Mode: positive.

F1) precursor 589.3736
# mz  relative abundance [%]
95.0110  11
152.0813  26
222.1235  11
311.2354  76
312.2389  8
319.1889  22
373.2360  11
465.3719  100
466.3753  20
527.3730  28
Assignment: No confident match or formula. It comes off at 5.9 min.

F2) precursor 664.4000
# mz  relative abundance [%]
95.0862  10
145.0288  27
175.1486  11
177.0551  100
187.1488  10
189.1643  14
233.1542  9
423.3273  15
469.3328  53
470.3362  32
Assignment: Low-mass fragments fit 95.0862 C7H11+. It comes off at 5.9 min.

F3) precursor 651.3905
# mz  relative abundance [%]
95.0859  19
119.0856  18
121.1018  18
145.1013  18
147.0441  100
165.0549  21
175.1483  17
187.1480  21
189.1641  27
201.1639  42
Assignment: Low-mass fragments fit 119.0856 C9H11+, 95.0859 C7H11+. It comes off at 6.0 min.

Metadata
Organism or sample type: Euphorbiaceae
Acquired on: Q-Exactive Plus
Study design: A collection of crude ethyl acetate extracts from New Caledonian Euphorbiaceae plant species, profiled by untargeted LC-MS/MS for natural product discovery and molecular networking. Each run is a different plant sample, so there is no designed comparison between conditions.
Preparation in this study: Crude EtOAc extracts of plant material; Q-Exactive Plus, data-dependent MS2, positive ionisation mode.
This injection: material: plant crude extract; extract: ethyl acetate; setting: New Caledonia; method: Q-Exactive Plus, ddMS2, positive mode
Dataset: New Caledonian Euphorbiaceae part1
